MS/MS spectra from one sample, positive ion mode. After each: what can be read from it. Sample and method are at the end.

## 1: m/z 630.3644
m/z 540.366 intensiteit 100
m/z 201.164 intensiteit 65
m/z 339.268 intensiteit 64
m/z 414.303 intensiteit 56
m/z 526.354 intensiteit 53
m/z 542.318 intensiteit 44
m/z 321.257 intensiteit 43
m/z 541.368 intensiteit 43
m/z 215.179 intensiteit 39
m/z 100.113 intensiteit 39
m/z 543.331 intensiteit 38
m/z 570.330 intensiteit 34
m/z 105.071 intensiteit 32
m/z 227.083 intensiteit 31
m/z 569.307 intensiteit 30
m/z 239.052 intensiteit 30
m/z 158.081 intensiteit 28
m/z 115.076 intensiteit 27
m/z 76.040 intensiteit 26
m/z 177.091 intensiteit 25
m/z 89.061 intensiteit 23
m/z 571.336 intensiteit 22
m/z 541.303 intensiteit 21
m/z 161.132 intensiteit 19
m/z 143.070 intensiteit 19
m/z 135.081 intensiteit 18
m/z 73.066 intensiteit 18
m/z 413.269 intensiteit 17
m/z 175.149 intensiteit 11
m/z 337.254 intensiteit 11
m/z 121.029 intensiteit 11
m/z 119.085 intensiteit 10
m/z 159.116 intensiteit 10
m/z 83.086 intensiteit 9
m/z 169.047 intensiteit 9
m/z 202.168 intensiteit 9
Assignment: Small ions: 161.132 C12H17+, 135.081 C9H11O+, 119.085 C9H11+, 105.071 C8H9+, 100.113 C6H14N+, 89.061 C4H9O2+, 83.086 C6H11+, 76.040 C2H6NO2+, 73.066 C4H9O+. Eluted at 785 s.

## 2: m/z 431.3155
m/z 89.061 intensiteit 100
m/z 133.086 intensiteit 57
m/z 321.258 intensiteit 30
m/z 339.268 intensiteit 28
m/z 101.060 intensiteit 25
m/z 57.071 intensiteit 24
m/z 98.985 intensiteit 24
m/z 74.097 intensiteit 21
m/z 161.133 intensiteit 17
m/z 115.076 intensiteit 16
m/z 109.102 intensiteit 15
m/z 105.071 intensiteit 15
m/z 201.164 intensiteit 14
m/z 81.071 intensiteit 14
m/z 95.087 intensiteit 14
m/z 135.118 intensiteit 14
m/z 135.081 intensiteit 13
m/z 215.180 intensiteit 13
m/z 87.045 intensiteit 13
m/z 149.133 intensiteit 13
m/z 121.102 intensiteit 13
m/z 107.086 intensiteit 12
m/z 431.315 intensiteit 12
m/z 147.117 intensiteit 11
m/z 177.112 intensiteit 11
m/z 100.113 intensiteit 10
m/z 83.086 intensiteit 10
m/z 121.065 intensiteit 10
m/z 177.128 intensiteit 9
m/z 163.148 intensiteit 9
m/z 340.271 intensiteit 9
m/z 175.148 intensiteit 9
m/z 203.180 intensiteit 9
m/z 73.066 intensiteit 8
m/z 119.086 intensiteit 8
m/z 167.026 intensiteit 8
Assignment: Best ion formula, uncertain: C27H43O4+. Confidence 0.79. Eluted at 790 s.
Fragment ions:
- 57.071 = C4H9+
- 73.066 = C4H9O+
- 81.071 = C6H9+
- 83.086 = C6H11+
- 87.045 = C4H7O2+
- 95.087 = C7H11+
- 101.060 = C5H9O2+
- 105.071 = C8H9+
- 107.086 = C8H11+
- 109.102 = C8H13+
- 115.076 = C6H11O2+
- 119.086 = C9H11+
- 121.065 = C8H9O+
- 121.102 = C9H13+
- 135.081 = C9H11O+
- 135.118 = C10H15+
- 147.117 = C11H15+
- 149.133 = C11H17+
- 161.133 = C12H17+
- 163.148 = C12H19+
- 175.148 = C13H19+
- 177.128 = C12H17O+
- 201.164 = C15H21+
- 203.180 = C15H23+
- 215.180 = C16H23+
- 321.258 = C24H33+
- 339.268 = C24H35O+ loss of C3H8O3
- 431.315 = C27H43O4+ (precursor)

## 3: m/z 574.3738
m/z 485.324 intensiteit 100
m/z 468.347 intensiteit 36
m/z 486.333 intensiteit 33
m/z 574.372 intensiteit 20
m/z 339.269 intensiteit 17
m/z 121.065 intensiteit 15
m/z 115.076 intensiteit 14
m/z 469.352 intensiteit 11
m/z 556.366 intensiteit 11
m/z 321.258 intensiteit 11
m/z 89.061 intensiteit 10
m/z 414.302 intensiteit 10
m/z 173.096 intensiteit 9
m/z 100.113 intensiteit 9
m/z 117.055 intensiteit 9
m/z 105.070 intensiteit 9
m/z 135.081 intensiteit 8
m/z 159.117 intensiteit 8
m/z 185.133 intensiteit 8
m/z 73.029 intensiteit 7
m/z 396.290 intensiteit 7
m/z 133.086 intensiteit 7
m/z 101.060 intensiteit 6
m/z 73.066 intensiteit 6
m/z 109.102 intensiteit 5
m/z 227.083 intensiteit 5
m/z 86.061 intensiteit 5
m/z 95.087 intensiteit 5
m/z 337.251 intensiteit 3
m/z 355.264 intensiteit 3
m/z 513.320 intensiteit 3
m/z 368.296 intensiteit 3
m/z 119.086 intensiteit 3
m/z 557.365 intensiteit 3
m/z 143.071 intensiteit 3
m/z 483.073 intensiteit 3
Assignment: Best ion formula, uncertain: C33H52NO7+. A better scan would help confirm this. Eluted at 791 s.

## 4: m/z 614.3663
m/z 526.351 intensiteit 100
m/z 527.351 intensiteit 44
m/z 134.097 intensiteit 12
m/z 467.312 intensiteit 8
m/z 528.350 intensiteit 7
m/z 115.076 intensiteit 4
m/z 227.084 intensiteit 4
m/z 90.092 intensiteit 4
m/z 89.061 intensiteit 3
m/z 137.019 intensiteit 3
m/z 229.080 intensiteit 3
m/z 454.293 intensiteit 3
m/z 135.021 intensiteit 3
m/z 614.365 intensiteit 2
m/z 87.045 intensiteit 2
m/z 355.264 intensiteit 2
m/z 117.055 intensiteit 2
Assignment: C33H53NNaO8+; most likely C33H53NO8 as [M+Na]+. No structure assigned. Another ion of the same compound would help confirm this. Confidence 0.77. Eluted at 791 s.
Fragment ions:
- 115.076 = C6H11O2+
- 134.097 = C9H12N+
- 467.312 = C28H44NaO4+
- 526.351 = C30H49NNaO5+ loss of C3H4O3
- 614.365 = C33H53NNaO8+ (precursor)

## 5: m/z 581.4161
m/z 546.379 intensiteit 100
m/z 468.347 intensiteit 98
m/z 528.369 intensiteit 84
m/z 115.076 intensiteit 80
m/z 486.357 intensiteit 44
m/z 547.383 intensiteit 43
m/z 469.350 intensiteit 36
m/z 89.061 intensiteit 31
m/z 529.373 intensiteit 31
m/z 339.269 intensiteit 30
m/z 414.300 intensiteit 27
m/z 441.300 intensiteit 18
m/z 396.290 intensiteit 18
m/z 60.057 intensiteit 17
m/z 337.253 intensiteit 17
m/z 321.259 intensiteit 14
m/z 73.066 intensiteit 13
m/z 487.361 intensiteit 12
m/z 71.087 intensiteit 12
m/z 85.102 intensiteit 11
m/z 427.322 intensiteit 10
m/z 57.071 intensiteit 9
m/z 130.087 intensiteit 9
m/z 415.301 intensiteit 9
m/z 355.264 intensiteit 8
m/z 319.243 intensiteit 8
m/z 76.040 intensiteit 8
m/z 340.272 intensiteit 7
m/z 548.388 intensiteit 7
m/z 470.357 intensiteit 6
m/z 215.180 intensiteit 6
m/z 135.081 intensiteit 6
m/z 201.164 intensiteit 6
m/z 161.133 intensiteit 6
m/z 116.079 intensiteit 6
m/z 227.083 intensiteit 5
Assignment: C32H57N2O7+; most likely C32H53NO7 as [M+NH4]+. No structure assigned. Confidence 0.82. Eluted at 794 s.
Fragment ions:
- 57.071 = C4H9+
- 71.087 = C5H11+
- 73.066 = C4H9O+
- 76.040 = C2H6NO2+
- 85.102 = C6H13+
- 115.076 = C6H11O2+
- 130.087 = C6H12NO2+
- 135.081 = C9H11O+
- 161.133 = C12H17+
- 201.164 = C15H21+
- 215.180 = C16H23+
- 227.083 = C13H11N2O2+
- 319.243 = C24H31+
- 396.290 = C23H40O5+•
- 441.300 = C23H41N2O6+
- 468.347 = C30H46NO3+
- 528.369 = C32H50NO5+ loss of 2 H2O + NH3
- 546.379 = C32H52NO6+ loss of H2O + NH3

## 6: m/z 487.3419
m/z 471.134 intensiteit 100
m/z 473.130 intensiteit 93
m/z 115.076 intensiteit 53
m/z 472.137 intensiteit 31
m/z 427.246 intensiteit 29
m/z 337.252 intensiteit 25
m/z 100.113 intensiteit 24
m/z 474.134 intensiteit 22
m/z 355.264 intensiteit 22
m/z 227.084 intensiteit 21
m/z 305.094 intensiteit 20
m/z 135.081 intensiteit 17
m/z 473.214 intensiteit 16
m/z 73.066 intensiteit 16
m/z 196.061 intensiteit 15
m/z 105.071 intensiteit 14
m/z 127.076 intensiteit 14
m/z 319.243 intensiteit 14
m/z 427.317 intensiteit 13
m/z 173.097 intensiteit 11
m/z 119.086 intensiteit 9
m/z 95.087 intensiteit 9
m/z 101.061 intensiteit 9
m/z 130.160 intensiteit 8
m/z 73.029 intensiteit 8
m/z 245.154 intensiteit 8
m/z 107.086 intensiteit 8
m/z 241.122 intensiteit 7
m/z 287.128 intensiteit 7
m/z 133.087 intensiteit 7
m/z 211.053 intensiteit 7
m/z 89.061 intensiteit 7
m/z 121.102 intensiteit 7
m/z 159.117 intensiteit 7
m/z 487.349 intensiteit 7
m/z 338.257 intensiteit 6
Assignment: Best ion formula, uncertain: C30H47O5+. Much of the strong signal is not assigned to this ion. Eluted at 790 s.

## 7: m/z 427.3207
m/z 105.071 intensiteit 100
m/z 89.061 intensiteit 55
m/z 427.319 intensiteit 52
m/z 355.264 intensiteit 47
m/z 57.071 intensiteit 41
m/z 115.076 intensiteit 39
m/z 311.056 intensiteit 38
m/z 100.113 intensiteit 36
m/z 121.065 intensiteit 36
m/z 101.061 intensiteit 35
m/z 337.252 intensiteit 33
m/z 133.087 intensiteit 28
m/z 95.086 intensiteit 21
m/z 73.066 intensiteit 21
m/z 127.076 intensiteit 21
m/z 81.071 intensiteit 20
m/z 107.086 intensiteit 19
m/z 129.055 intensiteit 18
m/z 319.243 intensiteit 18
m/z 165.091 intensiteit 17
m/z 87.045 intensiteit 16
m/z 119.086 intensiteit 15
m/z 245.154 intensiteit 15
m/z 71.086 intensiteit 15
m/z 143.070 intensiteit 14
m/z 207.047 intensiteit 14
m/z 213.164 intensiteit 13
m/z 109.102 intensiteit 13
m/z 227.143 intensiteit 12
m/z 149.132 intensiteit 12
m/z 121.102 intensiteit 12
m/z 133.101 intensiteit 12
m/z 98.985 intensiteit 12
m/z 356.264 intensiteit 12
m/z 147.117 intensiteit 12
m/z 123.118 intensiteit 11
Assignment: Small ions: 149.132 C11H17+, 147.117 C11H15+, 133.101 C10H13+, 133.087 C6H13O3+, 129.055 C6H9O3+, 127.076 C7H11O2+, 123.118 C9H15+, 121.102 C9H13+, 121.065 C8H9O+, 119.086 C9H11+, 109.102 C8H13+, 107.086 C8H11+, 105.071 C8H9+, 101.061 C5H9O2+, 100.113 C6H14N+, 95.086 C7H11+, 89.061 C4H9O2+, 87.045 C4H7O2+, 81.071 C6H9+, 73.066 C4H9O+, 71.086 C5H11+, 57.071 C4H9+. Eluted at 791 s.

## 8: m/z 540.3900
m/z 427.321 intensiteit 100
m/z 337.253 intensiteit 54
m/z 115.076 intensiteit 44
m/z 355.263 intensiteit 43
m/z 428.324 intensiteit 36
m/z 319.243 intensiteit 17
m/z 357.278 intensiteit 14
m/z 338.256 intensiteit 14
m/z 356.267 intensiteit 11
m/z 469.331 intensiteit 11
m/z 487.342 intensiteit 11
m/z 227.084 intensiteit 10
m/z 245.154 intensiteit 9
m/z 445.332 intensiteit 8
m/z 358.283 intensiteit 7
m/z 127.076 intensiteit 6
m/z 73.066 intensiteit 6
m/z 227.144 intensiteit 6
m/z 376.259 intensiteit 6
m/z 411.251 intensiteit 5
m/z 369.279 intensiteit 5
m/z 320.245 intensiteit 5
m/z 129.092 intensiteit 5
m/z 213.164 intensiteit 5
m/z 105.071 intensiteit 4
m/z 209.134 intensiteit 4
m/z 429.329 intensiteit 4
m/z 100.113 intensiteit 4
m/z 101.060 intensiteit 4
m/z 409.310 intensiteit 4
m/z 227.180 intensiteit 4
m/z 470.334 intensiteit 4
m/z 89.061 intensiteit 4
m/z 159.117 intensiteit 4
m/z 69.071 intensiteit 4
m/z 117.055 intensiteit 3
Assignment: C30H54NO7+; most likely C30H50O7 as [M+NH4]+. No structure assigned. Eluted at 788 s.

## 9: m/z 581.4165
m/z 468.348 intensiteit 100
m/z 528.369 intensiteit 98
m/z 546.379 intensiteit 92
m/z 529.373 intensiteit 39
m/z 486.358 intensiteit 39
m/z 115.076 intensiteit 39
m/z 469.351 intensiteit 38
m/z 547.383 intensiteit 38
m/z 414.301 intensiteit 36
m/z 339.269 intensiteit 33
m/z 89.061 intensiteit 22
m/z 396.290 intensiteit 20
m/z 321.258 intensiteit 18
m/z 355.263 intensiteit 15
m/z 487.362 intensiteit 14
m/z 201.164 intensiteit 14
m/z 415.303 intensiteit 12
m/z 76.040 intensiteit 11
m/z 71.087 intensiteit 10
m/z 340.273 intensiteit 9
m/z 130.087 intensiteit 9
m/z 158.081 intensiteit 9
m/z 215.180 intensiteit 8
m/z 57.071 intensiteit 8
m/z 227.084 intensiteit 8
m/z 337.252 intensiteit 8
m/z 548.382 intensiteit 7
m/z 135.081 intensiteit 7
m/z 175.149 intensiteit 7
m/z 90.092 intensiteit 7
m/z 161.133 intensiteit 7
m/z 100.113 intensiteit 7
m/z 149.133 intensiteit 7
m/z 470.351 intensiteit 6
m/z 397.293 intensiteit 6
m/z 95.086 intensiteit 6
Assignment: C32H57N2O7+; most likely C32H53NO7 as [M+NH4]+. No structure assigned. Confidence 0.82. Eluted at 783 s.
Fragment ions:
- 57.071 = C4H9+
- 71.087 = C5H11+
- 76.040 = C2H6NO2+
- 90.092 = C4H12NO+
- 95.086 = C7H11+
- 100.113 = C6H14N+
- 115.076 = C6H11O2+
- 130.087 = C6H12NO2+
- 135.081 = C9H11O+
- 149.133 = C11H17+
- 158.081 = C7H12NO3+
- 161.133 = C12H17+
- 175.149 = C13H19+
- 201.164 = C15H21+
- 215.180 = C16H23+
- 396.290 = C23H40O5+•
- 468.348 = C30H46NO3+
- 486.358 = C30H48NO4+ loss of C2H9NO3
- 528.369 = C32H50NO5+ loss of 2 H2O + NH3
- 546.379 = C32H52NO6+ loss of H2O + NH3

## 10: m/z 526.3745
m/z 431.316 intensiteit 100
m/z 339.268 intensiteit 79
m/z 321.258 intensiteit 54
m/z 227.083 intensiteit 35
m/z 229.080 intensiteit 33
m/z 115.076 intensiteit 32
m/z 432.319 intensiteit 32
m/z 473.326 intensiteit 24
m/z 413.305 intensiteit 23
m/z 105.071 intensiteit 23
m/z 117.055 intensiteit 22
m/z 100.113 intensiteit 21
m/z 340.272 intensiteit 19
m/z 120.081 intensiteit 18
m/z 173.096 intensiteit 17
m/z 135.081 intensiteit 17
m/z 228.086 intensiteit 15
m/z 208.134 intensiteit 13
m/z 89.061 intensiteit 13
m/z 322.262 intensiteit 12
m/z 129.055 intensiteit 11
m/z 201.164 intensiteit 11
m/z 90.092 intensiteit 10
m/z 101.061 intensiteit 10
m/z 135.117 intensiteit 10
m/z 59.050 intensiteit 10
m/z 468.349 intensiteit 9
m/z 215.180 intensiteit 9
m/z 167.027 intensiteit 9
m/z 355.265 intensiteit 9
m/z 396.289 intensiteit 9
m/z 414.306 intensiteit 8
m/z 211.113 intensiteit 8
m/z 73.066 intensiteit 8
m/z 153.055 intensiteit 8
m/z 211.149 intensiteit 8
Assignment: Best ion formula, uncertain: C29H52NO7+. Another ion of the same compound would help confirm this. Confidence 0.78. Eluted at 786 s.
Fragment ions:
- 59.050 = C3H7O+
- 73.066 = C4H9O+
- 101.061 = C5H9O2+
- 105.071 = C8H9+
- 115.076 = C6H11O2+
- 117.055 = C5H9O3+
- 129.055 = C6H9O3+
- 135.081 = C9H11O+
- 135.117 = C10H15+
- 153.055 = C8H9O3+
- 173.096 = C12H13O+
- 201.164 = C15H21+
- 208.134 = C12H18NO2+
- 211.113 = C15H15O+
- 211.149 = C16H19+
- 215.180 = C16H23+
- 396.289 = C26H38NO2+
- 413.305 = C27H41O3+
- 431.316 = C27H43O4+ loss of C2H9NO3
- 473.326 = C29H45O5+ loss of 2 H2O + NH3

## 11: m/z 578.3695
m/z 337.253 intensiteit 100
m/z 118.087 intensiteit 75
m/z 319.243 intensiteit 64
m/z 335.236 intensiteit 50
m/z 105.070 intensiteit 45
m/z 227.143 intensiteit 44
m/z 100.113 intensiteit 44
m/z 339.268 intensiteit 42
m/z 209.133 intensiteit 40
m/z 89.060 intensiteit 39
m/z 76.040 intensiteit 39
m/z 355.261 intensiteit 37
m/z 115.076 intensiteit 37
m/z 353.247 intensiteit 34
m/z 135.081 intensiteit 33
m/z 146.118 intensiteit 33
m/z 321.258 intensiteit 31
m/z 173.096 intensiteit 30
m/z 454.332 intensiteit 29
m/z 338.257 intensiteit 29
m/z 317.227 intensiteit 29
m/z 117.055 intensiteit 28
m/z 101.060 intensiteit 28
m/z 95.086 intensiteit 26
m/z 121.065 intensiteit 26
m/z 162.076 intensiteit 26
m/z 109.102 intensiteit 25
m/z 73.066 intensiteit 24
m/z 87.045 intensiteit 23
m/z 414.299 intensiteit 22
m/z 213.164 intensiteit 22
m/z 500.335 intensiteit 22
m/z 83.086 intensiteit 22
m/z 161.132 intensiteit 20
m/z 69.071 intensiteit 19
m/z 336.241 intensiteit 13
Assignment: C32H52NO8+; most likely C32H51NO8 as [M+H]+. No structure assigned. Likely class: Steroids and steroid derivatives. A better scan would help confirm this. Confidence 0.75. Eluted at 782 s.
Fragment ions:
- 69.071 = C5H9+
- 73.066 = C4H9O+
- 76.040 = C2H6NO2+
- 83.086 = C6H11+
- 87.045 = C4H7O2+
- 95.086 = C7H11+
- 100.113 = C6H14N+
- 101.060 = C5H9O2+
- 105.070 = C8H9+
- 109.102 = C8H13+
- 115.076 = C6H11O2+
- 117.055 = C5H9O3+
- 118.087 = C5H12NO2+
- 121.065 = C8H9O+
- 135.081 = C9H11O+
- 146.118 = C7H16NO2+
- 161.132 = C12H17+
- 162.076 = C6H12NO4+
- 173.096 = C12H13O+
- 209.133 = C16H17+
- 213.164 = C16H21+
- 227.143 = C16H19O+
- 317.227 = C24H29+
- 321.258 = C24H33+
- 337.253 = C24H33O+
- 339.268 = C24H35O+
- 353.247 = C24H33O2+
- 454.332 = C29H44NO3+
- 500.335 = C27H48O8+•

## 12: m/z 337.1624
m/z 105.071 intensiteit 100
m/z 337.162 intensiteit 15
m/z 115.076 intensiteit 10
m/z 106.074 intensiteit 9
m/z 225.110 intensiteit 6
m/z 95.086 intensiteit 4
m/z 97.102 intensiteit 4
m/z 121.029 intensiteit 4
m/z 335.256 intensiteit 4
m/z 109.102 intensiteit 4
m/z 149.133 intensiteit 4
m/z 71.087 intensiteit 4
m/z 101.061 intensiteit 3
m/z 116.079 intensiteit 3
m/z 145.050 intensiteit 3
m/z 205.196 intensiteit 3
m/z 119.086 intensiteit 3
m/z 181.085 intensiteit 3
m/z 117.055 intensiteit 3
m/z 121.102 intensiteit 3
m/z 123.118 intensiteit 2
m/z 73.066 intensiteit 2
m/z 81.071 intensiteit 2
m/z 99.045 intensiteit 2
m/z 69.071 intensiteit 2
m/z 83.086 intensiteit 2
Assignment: Best ion formula, uncertain: C16H26NaO6+. A better scan would help confirm this. Confidence 0.73. Eluted at 786 s.
Fragment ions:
- 95.086 = C7H11+
- 97.102 = C7H13+
- 105.071 = C8H9+
- 115.076 = C6H11O2+
- 121.029 = C7H5O2+
- 225.110 = C10H18NaO4+
- 337.162 = C16H26NaO6+ (precursor)

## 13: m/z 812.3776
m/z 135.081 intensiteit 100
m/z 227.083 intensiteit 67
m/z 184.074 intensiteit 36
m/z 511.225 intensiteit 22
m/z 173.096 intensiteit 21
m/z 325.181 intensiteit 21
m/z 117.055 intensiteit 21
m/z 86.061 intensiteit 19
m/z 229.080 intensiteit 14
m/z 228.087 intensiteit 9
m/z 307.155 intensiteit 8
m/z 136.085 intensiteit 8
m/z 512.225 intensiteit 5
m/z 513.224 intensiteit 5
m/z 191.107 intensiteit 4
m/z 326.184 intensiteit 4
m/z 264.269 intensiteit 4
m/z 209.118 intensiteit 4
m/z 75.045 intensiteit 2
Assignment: Small ions: 117.055 C5H9O3+, 86.061 C4H8NO+. Eluted at 794 s.

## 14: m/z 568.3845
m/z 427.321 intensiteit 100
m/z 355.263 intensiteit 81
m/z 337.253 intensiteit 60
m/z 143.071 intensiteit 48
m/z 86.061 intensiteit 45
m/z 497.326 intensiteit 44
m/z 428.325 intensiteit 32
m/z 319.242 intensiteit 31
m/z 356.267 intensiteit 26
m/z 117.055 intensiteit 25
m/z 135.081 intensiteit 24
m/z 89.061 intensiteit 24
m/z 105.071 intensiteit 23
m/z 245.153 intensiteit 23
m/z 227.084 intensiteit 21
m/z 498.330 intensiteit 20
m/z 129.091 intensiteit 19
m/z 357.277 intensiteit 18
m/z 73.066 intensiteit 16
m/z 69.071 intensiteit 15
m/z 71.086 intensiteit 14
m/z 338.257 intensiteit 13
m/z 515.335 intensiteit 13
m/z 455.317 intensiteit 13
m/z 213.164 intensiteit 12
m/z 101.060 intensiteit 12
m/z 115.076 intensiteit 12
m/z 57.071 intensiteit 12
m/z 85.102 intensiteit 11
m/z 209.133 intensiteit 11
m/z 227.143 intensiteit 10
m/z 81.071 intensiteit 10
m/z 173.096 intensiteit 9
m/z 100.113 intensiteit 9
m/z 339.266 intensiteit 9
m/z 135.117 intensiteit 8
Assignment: Best ion formula, uncertain: C31H54NO8+. Confidence 0.80. Eluted at 791 s.
Fragment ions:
- 57.071 = C4H9+
- 69.071 = C5H9+
- 71.086 = C5H11+
- 73.066 = C4H9O+
- 81.071 = C6H9+
- 85.102 = C6H13+
- 101.060 = C5H9O2+
- 105.071 = C8H9+
- 115.076 = C6H11O2+
- 117.055 = C5H9O3+
- 129.091 = C7H13O2+
- 135.081 = C9H11O+
- 135.117 = C10H15+
- 173.096 = C12H13O+
- 209.133 = C16H17+
- 213.164 = C16H21+
- 227.143 = C16H19O+
- 427.321 = C28H43O3+
- 455.317 = C29H43O4+
- 497.326 = C31H45O5+ loss of H9NO3

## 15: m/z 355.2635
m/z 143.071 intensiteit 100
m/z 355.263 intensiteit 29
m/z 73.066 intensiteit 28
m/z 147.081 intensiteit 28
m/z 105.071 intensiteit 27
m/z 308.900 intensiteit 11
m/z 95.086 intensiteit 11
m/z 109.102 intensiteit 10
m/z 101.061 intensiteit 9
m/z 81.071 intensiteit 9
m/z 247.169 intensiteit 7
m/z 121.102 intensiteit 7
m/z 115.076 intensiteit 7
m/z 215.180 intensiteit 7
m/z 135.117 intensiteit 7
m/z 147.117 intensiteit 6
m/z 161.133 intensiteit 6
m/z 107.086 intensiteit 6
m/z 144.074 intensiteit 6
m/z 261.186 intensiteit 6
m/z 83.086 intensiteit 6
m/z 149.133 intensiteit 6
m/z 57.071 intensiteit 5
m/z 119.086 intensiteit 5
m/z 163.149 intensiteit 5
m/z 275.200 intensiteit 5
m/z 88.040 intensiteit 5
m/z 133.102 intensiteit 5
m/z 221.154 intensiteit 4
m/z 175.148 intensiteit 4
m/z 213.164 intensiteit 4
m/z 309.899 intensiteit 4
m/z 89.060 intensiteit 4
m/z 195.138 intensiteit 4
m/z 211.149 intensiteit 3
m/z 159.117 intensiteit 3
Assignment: C24H35O2+; most likely C24H38O4 as [M+H-2H2O]+. No structure assigned. Eluted at 785 s.

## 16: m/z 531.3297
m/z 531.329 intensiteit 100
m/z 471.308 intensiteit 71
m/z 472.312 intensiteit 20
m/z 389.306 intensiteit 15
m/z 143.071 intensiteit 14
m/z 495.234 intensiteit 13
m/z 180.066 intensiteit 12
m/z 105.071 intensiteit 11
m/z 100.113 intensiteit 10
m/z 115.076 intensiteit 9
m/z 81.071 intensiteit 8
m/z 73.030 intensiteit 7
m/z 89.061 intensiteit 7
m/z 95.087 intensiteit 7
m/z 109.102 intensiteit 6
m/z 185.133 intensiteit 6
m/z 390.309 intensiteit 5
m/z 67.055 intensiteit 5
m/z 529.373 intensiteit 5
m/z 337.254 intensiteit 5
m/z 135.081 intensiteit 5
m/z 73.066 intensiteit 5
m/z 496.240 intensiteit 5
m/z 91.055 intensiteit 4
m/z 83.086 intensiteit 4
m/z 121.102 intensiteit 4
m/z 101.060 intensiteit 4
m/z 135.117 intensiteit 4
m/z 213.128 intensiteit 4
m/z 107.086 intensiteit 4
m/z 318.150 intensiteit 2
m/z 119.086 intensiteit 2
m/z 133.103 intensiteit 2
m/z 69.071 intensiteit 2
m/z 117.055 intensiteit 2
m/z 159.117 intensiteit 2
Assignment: C29H48NaO7+; most likely C29H48O7 as [M+Na]+. No structure assigned. Confidence 0.78. Eluted at 788 s.
Fragment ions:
- 67.055 = C5H7+
- 73.030 = C3H5O2+
- 73.066 = C4H9O+
- 81.071 = C6H9+
- 83.086 = C6H11+
- 91.055 = C7H7+
- 95.087 = C7H11+
- 101.060 = C5H9O2+
- 105.071 = C8H9+
- 107.086 = C8H11+
- 109.102 = C8H13+
- 115.076 = C6H11O2+
- 121.102 = C9H13+
- 135.081 = C9H11O+
- 135.117 = C10H15+
- 185.133 = C14H17+
- 213.128 = C15H17O+
- 471.308 = C27H44NaO5+ loss of C2H4O2
- 531.329 = C29H48NaO7+ (precursor)

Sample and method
Organism or sample type: Fusarium fujikuroi
MS platform: Q Exactive
Material: culture extract
Treatment: unconditioned medium control
Medium: high-nitrogen ICI medium (60 mM NH4NO3)
Study: Fusarium
Repository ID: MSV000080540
